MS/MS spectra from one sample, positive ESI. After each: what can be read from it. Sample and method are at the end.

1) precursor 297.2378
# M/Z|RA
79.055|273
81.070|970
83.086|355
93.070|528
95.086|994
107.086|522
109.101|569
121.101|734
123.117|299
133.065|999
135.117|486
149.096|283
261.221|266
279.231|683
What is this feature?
Small ions: 135.117 C10H15+, 123.117 C9H15+, 121.101 C9H13+, 109.101 C8H13+, 107.086 C8H11+, 95.086 C7H11+, 93.070 C7H9+, 83.086 C6H11+, 81.070 C6H9+, 79.055 C6H7+. Eluted at 4.8 min.

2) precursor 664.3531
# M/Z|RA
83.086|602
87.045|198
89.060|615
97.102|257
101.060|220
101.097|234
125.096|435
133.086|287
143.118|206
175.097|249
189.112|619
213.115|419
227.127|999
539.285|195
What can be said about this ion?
Small ions: 125.096 C8H13O+, 101.097 C6H13O+, 101.060 C5H9O2+, 97.102 C7H13+, 89.060 C4H9O2+, 87.045 C4H7O2+, 83.086 C6H11+. Eluted at 4.8 min.

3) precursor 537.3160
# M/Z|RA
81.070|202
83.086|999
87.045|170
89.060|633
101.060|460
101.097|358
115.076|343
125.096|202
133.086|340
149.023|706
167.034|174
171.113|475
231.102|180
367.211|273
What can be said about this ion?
Small ions: 125.096 C8H13O+, 115.076 C6H11O2+, 101.097 C6H13O+, 101.060 C5H9O2+, 89.060 C4H9O2+, 87.045 C4H7O2+, 83.086 C6H11+, 81.070 C6H9+. Ranked ion formulas (unconfirmed): C28H45N2O8+, score 0.30. Eluted at 4.8 min.

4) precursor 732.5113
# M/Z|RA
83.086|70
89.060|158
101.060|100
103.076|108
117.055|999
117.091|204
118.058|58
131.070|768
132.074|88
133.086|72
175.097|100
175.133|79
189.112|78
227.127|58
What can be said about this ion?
Small ions: 117.091 C6H13O2+, 117.055 C5H9O3+, 103.076 C5H11O2+, 101.060 C5H9O2+, 89.060 C4H9O2+, 83.086 C6H11+. Eluted at 4.8 min.

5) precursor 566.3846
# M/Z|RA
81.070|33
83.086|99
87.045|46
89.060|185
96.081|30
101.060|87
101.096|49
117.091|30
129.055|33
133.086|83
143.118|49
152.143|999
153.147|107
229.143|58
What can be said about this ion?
Ion formula probably C26H57NNaO10+. This ion alone may not settle the call. Eluted at 4.8 min.
Peak formulas, by exact mass: 83.086: C6H11+ | 87.045: C4H7O2+ | 89.060: C4H9O2+ | 101.060: C5H9O2+ | 101.096: C6H13O+ | 152.143: C10H18N+ | 229.143: C12H21O4+

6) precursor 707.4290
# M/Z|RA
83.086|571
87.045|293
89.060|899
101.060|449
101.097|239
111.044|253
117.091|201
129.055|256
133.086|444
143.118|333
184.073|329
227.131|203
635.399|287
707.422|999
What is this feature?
Small ions: 129.055 C6H9O3+, 117.091 C6H13O2+, 111.044 C6H7O2+, 101.097 C6H13O+, 101.060 C5H9O2+, 89.060 C4H9O2+, 87.045 C4H7O2+, 83.086 C6H11+. Eluted at 4.8 min.

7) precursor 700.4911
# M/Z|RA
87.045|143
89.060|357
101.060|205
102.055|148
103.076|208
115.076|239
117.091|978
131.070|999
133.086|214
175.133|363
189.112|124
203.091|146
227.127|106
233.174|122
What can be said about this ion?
Ranked ion formulas (unconfirmed): C38H71NO8P+, score 0.76. Top candidate: [M+H]+ of C38H70NO8P. Assuming C38H71NO8P+: peaks explained: 233.174 C12H25O4+, 203.091 C9H15O5+, 189.112 C9H17O4+, 175.133 C9H19O3+, 117.091 C6H13O2+, 115.076 C6H11O2+, 103.076 C5H11O2+, 102.055 C4H8NO2+, 101.060 C5H9O2+, 87.045 C4H7O2+. Eluted at 4.8 min.

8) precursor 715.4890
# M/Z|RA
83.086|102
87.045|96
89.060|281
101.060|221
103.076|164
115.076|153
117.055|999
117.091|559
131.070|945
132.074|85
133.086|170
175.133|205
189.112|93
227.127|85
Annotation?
Small ions: 117.091 C6H13O2+, 117.055 C5H9O3+, 115.076 C6H11O2+, 103.076 C5H11O2+, 101.060 C5H9O2+, 89.060 C4H9O2+, 87.045 C4H7O2+, 83.086 C6H11+. Eluted at 4.9 min.

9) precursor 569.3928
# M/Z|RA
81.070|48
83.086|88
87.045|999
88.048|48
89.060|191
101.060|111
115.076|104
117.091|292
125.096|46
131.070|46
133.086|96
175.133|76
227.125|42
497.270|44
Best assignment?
Small ions: 117.091 C6H13O2+, 115.076 C6H11O2+, 101.060 C5H9O2+, 89.060 C4H9O2+, 87.045 C4H7O2+, 83.086 C6H11+. Ranked ion formulas (unconfirmed): C32H54N2NaO5+, score 0.09. Eluted at 4.9 min.

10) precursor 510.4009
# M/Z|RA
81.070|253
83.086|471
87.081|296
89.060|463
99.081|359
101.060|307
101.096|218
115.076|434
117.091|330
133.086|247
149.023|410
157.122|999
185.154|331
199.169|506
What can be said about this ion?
Small ions: 117.091 C6H13O2+, 115.076 C6H11O2+, 101.096 C6H13O+, 101.060 C5H9O2+, 99.081 C6H11O+, 89.060 C4H9O2+, 87.081 C5H11O+, 83.086 C6H11+, 81.070 C6H9+. Ranked ion formulas (unconfirmed): C26H56NO8+, score 0.24. Eluted at 4.9 min.

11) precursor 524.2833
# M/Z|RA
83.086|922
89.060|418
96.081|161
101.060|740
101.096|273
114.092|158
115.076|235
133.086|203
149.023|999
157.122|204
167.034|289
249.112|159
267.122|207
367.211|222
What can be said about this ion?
Ranked ion formulas (unconfirmed): C27H42NO9+, score 0.59; C25H43NNaO9+, score 0.22. Top candidate: [M+H]+ of C27H41NO9. Assuming C27H42NO9+: fragments: 367.211 C20H31O6+, 267.122 C14H19O5+, 249.112 C14H17O4+, 167.034 C8H7O4+, 157.122 C9H17O2+, 149.023 C8H5O3+, 115.076 C6H11O2+, 114.092 C6H12NO+, 101.096 C6H13O+, 101.060 C5H9O2+, 96.081 C6H10N+, 89.060 C4H9O2+, 83.086 C6H11+. Eluted at 4.9 min.

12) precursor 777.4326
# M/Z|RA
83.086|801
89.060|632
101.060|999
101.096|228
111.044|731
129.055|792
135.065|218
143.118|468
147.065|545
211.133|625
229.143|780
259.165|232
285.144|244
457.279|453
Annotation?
Small ions: 129.055 C6H9O3+, 111.044 C6H7O2+, 101.096 C6H13O+, 101.060 C5H9O2+, 89.060 C4H9O2+, 83.086 C6H11+. Eluted at 4.9 min.

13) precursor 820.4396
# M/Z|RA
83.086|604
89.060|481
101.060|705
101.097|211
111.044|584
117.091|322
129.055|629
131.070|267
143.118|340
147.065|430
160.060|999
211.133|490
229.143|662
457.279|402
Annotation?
Small ions: 129.055 C6H9O3+, 117.091 C6H13O2+, 111.044 C6H7O2+, 101.097 C6H13O+, 101.060 C5H9O2+, 89.060 C4H9O2+, 83.086 C6H11+. Eluted at 4.9 min.

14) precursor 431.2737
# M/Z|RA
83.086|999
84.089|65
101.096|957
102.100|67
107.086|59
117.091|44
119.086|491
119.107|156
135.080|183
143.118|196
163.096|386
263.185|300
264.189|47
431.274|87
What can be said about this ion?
Small ions: 119.107 C6H15O2+, 119.086 C9H11+, 107.086 C8H11+, 101.096 C6H13O+, 83.086 C6H11+. Eluted at 4.9 min.

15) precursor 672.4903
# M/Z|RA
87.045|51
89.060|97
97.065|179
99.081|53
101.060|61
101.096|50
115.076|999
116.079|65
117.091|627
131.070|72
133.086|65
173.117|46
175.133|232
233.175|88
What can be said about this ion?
C33H70NO12+; most likely C33H66O12 as [M+NH4]+. No structure assigned. Eluted at 4.9 min.
Peak formulas, by exact mass: 87.045: C4H7O2+ | 89.060: C4H9O2+ | 97.065: C6H9O+ | 99.081: C6H11O+ | 101.060: C5H9O2+ | 101.096: C6H13O+ | 115.076: C6H11O2+ | 117.091: C6H13O2+ | 173.117: C9H17O3+ | 175.133: C9H19O3+ | 233.175: C12H25O4+
Structure candidates for C33H66O12 [M+NH4]+, most likely first: CC(O)COC(C)COC(C)COC(C)COC(C)COC(C)COC(C)COC(C)COC(C)COC(C)COCC1CO1 (in silico) 0.13 | other 0.87

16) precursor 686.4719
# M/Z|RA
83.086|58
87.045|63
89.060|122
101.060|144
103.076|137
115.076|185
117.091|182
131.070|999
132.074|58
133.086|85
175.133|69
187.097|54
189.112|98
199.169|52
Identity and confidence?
Small ions: 117.091 C6H13O2+, 115.076 C6H11O2+, 103.076 C5H11O2+, 101.060 C5H9O2+, 89.060 C4H9O2+, 87.045 C4H7O2+, 83.086 C6H11+. Ranked ion formulas (unconfirmed): C35H70NNaO8P+, score 0.14. Eluted at 4.9 min.

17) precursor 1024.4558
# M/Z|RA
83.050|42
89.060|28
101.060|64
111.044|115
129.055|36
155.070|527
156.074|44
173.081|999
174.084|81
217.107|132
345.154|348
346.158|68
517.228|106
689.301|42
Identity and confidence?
Small ions: 111.044 C6H7O2+, 101.060 C5H9O2+. Eluted at 4.9 min.

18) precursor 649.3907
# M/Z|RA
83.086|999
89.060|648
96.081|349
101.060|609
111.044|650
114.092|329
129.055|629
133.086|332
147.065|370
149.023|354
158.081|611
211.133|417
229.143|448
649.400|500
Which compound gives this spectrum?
Small ions: 129.055 C6H9O3+, 114.092 C6H12NO+, 111.044 C6H7O2+, 101.060 C5H9O2+, 96.081 C6H10N+, 89.060 C4H9O2+, 83.086 C6H11+. Ranked ion formulas (unconfirmed): C31H57N2O12+, score 0.15. Eluted at 5.0 min.

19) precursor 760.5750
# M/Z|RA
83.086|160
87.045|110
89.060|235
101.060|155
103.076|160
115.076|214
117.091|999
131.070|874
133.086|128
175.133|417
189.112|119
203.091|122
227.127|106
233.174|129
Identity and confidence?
Small ions: 117.091 C6H13O2+, 115.076 C6H11O2+, 103.076 C5H11O2+, 101.060 C5H9O2+, 89.060 C4H9O2+, 87.045 C4H7O2+, 83.086 C6H11+. Eluted at 5.0 min.

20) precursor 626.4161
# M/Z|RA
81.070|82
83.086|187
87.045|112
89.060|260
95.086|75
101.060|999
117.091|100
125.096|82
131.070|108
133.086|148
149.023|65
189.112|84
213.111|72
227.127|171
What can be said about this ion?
Small ions: 125.096 C8H13O+, 117.091 C6H13O2+, 101.060 C5H9O2+, 95.086 C7H11+, 89.060 C4H9O2+, 87.045 C4H7O2+, 83.086 C6H11+, 81.070 C6H9+. Eluted at 5.0 min.

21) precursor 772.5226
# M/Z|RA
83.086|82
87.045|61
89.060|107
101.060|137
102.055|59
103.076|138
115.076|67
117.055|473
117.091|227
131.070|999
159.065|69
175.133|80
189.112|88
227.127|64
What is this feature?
Small ions: 117.091 C6H13O2+, 117.055 C5H9O3+, 115.076 C6H11O2+, 103.076 C5H11O2+, 102.055 C4H8NO2+, 101.060 C5H9O2+, 89.060 C4H9O2+, 87.045 C4H7O2+, 83.086 C6H11+. Eluted at 5.0 min.

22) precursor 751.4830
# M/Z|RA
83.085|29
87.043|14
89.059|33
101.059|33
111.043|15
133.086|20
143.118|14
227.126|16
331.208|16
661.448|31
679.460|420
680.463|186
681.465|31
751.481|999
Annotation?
C36H72NaO14+; most likely C36H72O14 as [M+Na]+. No structure assigned. This ion alone may not settle the call. Eluted at 5.0 min.
Peak formulas, by exact mass: 679.460: C33H68NaO12+ (C3H4O2 lost) | 751.481: C36H72NaO14+ (precursor)

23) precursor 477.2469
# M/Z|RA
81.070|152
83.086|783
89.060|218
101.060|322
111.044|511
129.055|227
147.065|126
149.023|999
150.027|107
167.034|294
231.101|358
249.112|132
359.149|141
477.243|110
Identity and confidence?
Ion formula probably C26H37O8+. This ion alone may not settle the call. Eluted at 5.0 min.
Peak formulas, by exact mass: 81.070: C6H9+ | 83.086: C6H11+ | 89.060: C4H9O2+ | 101.060: C5H9O2+ | 111.044: C6H7O2+ | 129.055: C6H9O3+ | 147.065: C6H11O4+ | 149.023: C8H5O3+ | 167.034: C8H7O4+ | 231.101: C14H15O3+ | 249.112: C14H17O4+ | 359.149: C20H23O6+

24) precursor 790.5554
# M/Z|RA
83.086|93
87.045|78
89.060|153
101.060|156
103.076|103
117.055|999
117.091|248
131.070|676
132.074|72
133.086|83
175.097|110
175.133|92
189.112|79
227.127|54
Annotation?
Small ions: 117.091 C6H13O2+, 117.055 C5H9O3+, 103.076 C5H11O2+, 101.060 C5H9O2+, 89.060 C4H9O2+, 87.045 C4H7O2+, 83.086 C6H11+. Eluted at 5.0 min.

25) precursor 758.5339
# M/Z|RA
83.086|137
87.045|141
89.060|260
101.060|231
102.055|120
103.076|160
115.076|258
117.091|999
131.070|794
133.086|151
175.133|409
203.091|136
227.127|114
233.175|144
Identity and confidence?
Ranked ion formulas (unconfirmed): C41H77NO9P+, score 0.70. Top candidate: [M+H]+ of C41H76NO9P. Assuming C41H77NO9P+: main product ions: 233.175 C12H25O4+, 203.091 C9H15O5+, 175.133 C9H19O3+, 117.091 C6H13O2+, 115.076 C6H11O2+, 103.076 C5H11O2+, 102.055 C4H8NO2+, 101.060 C5H9O2+, 87.045 C4H7O2+, 83.086 C6H11+. Eluted at 5.0 min.

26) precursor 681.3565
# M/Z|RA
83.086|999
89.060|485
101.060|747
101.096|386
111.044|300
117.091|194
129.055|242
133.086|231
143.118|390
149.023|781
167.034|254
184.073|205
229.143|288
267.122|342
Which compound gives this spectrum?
Small ions: 129.055 C6H9O3+, 117.091 C6H13O2+, 111.044 C6H7O2+, 101.096 C6H13O+, 101.060 C5H9O2+, 89.060 C4H9O2+, 83.086 C6H11+. Eluted at 5.0 min.

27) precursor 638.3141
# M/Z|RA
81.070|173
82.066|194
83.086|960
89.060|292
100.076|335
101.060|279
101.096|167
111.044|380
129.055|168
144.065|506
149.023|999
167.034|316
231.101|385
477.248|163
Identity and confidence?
Small ions: 144.065 C6H10NO3+, 111.044 C6H7O2+, 101.096 C6H13O+, 101.060 C5H9O2+, 100.076 C5H10NO+, 89.060 C4H9O2+, 83.086 C6H11+, 82.066 C5H8N+, 81.070 C6H9+. Ranked ion formulas (unconfirmed): C32H48NO12+, score 0.08. Eluted at 5.1 min.

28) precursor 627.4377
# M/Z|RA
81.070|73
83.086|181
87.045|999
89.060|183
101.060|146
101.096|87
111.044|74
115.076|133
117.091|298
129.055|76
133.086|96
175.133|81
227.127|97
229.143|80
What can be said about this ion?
Small ions: 129.055 C6H9O3+, 117.091 C6H13O2+, 115.076 C6H11O2+, 111.044 C6H7O2+, 101.096 C6H13O+, 101.060 C5H9O2+, 89.060 C4H9O2+, 87.045 C4H7O2+, 83.086 C6H11+, 81.070 C6H9+. Ranked ion formulas (unconfirmed): C37H59N2O6+, score 0.22. Eluted at 5.1 min.

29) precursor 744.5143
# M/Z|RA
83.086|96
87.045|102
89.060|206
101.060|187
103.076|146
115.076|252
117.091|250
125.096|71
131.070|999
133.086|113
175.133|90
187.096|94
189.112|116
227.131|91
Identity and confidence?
Small ions: 125.096 C8H13O+, 117.091 C6H13O2+, 115.076 C6H11O2+, 103.076 C5H11O2+, 101.060 C5H9O2+, 89.060 C4H9O2+, 87.045 C4H7O2+, 83.086 C6H11+. Ranked ion formulas (unconfirmed): C40H75NO9P+, score 0.16. Eluted at 5.1 min.

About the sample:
Listed for the study as a whole: Homo sapiens, environmental samples
Mass spectrometer: Orbitrap (Q-Exactive)
Study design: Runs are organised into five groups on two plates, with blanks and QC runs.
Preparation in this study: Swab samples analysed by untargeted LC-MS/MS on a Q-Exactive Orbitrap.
Material: swab
